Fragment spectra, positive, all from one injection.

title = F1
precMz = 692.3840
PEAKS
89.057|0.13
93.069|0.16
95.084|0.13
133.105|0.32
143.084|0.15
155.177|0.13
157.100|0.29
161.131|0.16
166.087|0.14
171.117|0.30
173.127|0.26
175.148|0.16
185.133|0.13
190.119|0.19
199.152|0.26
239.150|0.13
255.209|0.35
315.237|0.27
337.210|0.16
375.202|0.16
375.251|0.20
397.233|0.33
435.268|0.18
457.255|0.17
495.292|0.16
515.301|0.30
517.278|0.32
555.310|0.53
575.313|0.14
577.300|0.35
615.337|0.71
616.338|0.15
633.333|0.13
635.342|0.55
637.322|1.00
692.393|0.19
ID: Best ion formula, uncertain: C33H58NO14+. This scan alone may not settle the call. Retention time: 362 s.

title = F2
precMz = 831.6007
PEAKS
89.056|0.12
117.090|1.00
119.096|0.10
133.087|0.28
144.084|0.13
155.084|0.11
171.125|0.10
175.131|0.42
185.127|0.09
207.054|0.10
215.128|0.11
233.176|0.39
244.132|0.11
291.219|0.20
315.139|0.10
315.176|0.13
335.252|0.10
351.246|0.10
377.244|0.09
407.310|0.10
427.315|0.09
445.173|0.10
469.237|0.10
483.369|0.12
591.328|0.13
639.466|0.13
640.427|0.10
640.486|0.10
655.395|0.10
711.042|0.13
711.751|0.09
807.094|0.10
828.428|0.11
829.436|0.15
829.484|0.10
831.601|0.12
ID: Best ion formula, uncertain: C42H87O15+. This scan alone may not settle the call. Retention time: 361 s.

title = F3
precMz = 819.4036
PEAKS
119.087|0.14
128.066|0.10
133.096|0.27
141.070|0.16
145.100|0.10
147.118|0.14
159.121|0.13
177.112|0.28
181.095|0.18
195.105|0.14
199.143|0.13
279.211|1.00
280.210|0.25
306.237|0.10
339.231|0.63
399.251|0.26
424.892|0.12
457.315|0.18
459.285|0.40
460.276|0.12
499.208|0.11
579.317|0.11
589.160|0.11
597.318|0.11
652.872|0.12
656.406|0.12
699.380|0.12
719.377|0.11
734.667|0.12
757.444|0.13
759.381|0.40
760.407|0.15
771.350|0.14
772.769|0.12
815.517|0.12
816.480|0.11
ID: Best ion formula, uncertain: C39H63O18+. This scan alone may not settle the call. Retention time: 358 s.

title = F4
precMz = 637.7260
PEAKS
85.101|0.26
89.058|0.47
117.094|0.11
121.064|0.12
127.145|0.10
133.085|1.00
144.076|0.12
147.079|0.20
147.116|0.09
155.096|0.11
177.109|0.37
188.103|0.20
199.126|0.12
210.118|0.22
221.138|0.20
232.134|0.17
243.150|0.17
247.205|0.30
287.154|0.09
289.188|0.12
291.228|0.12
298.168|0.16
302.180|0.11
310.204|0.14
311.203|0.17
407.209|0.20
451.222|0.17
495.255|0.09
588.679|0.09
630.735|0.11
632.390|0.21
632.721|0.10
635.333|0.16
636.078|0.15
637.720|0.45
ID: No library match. No confident formula. Low-mass fragments fit 147.116 C11H15+, 144.076 C5H10N3O2+, 85.101 C6H13+. Retention time: 365 s.

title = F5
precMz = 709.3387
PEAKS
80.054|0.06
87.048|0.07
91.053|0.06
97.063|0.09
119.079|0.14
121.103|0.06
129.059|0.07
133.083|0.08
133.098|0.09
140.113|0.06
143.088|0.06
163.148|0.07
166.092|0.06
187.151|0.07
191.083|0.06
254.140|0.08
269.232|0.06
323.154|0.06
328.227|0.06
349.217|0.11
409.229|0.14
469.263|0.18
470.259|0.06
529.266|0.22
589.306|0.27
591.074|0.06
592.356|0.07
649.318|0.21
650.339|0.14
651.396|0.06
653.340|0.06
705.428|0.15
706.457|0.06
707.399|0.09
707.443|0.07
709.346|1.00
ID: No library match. No confident formula. Mass differences fit C2H4O2 to 649.318. Low-mass fragments fit 163.148 C12H19+, 91.053 C7H7+. Often a marker: 91.053 (benzyl or tropylium); isomers are possible. Retention time: 359 s.

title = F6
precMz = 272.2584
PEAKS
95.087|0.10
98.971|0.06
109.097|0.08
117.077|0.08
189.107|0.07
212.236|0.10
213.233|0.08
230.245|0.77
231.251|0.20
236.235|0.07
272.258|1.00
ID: Ion formula C16H34NO2+; adduct and structure open. This scan alone may not settle the call. Retention time: 360 s.

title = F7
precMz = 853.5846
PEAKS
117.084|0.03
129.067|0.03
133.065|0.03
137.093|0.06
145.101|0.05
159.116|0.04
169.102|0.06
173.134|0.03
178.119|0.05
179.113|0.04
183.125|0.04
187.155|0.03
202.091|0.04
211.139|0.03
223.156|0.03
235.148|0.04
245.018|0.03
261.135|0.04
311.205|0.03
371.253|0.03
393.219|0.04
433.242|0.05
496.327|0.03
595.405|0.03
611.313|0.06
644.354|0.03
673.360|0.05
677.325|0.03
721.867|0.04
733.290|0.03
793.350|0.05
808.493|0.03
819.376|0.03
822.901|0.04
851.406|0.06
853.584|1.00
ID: Best ion formula, uncertain: C42H86NaO15+. This ion alone may not settle the call. Retention time: 360 s.

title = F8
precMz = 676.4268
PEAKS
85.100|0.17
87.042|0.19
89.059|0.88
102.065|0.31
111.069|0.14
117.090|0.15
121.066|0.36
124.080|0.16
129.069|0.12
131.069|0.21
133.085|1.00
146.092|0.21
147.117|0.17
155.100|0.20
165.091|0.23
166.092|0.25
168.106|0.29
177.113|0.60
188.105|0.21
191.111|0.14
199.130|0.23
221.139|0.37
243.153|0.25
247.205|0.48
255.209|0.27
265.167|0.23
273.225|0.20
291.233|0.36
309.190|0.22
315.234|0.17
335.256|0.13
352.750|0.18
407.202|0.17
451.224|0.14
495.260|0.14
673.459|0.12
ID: Best ion formula, uncertain: C34H62NO12+. This scan alone may not settle the call. Retention time: 365 s.

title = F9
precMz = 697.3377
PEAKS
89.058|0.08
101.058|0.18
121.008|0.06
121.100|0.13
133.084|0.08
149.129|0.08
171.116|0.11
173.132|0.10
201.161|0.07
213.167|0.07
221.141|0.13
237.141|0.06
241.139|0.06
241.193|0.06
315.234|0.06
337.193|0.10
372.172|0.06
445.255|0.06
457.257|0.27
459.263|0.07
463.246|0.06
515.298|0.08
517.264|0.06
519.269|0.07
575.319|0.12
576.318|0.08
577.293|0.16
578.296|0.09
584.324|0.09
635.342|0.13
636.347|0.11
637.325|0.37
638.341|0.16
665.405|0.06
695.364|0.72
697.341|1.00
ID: Best ion formula, uncertain: C33H54NaO14+. This scan alone may not settle the call. Retention time: 357 s.

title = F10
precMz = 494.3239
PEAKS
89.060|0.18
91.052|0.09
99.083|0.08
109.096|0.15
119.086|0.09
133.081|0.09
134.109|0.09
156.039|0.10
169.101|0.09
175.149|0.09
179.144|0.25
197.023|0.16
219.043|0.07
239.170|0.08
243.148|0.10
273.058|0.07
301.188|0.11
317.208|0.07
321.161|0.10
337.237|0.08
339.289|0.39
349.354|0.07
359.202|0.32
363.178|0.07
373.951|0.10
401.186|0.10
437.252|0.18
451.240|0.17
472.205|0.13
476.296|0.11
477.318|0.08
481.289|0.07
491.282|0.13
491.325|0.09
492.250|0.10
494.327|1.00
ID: Best ion formula, uncertain: C24H49NO7P+. This scan alone may not settle the call. Retention time: 360 s.

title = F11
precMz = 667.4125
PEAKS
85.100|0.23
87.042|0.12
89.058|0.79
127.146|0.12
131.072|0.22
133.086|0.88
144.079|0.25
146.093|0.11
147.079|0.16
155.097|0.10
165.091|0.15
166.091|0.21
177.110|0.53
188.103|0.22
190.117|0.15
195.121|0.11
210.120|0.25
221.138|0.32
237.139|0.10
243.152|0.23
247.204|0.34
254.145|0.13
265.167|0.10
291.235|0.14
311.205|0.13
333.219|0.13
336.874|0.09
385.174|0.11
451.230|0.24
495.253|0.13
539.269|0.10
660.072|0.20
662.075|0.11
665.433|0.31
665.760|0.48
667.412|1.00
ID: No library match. No confident formula. Low-mass fragments fit 165.091 C10H13O2+, 133.086 C6H13O3+. Often a marker: 133.086 (polyethylene glycol unit); isomers are possible. Retention time: 365 s.

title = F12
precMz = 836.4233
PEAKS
95.085|0.18 = C7H11+
117.066|0.35
131.084|0.29
133.098|0.29
143.085|0.23 = C11H11+
147.114|0.25
171.116|0.20 = C13H15+
173.135|0.36
180.091|0.25
197.133|0.42 = C15H17+
209.132|0.19 = C16H17+
215.142|0.23 = C15H19O+
223.150|0.29
225.167|0.22
279.215|0.56 = C14H31O5+
305.089|0.19 = C15H15NO6+•
338.247|0.20 = C23H32NO+
339.237|0.74 = C16H35O7+
340.243|0.34
399.252|0.50 = C25H35O4+
421.240|0.29 = C30H31NO+•
481.253|0.28
541.278|0.19
600.314|0.25 = C30H48O12+•
601.296|0.22
659.351|0.29
661.323|0.32 = C28H53O17+ (loss of C11H13NO)
721.349|0.39 = C33H55NO16+•
737.495|0.27
759.390|0.36 = C33H61NO18+•
760.396|0.34 = C33H62NO18+ (loss of C6H4)
779.380|0.59
781.371|1.00 = C35H59NO18+•
782.355|0.34
834.449|0.30
836.425|0.69 = C39H66NO18+ (precursor)
ID: Best ion formula, uncertain: C39H66NO18+. This scan alone may not settle the call. Retention time: 357 s.

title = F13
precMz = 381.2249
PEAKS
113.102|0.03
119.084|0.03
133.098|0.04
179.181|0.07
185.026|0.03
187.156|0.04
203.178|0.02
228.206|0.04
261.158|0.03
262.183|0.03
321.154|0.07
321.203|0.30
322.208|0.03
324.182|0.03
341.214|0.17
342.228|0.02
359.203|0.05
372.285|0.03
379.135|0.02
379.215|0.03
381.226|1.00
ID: Best ion formula, uncertain: C19H34NaO6+. This scan alone may not settle the call. Retention time: 362 s.

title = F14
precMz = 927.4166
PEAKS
119.082|0.06
178.079|0.05
185.137|0.04
187.149|0.06
195.114|0.04
211.150|0.04
223.147|0.06 = C17H19+
235.145|0.04
249.167|0.04
265.154|0.05 = C17H22NaO+
275.177|0.04
305.225|0.12
323.235|0.04
347.282|0.04
365.241|0.11
366.252|0.04 = C23H35NaO2+•
505.306|0.04
567.264|0.05
567.296|0.07
625.335|0.06 = C34H50NaO9+
627.317|0.09 = C26H52NaO15+
685.348|0.04 = C27H57O19+
687.330|0.08
747.349|0.06
805.398|0.04
807.374|0.08
807.419|0.08 = C42H63O15+ (loss of CH5NaO5)
866.428|0.07 = C42H67NaO17+•
867.391|0.22
868.402|0.14
923.448|0.05
923.564|0.06
924.454|0.05
925.441|0.36
925.551|0.10
927.423|1.00 = C43H68NaO20+ (precursor)
ID: Best ion formula, uncertain: C43H68NaO20+. This scan alone may not settle the call. Retention time: 363 s.

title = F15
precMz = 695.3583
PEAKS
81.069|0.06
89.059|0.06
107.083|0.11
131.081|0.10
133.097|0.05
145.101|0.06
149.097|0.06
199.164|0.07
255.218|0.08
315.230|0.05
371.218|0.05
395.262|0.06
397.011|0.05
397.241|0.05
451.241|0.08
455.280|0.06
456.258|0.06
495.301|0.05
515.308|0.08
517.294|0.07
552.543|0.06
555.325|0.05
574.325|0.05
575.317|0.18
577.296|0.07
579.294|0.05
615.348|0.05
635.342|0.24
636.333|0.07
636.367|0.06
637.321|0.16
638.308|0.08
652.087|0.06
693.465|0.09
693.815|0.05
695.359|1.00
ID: Best ion formula, uncertain: C34H56NaO13+. This scan alone may not settle the call. Retention time: 358 s.

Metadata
Organism or sample type: Homo sapiens
Acquired on: maXis impact HD
Method: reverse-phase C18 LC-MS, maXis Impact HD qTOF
Material: stool (fecal swab)
Extract: 90% ethanol-water
Dataset: American Gut Phase 1 - Metabolomics
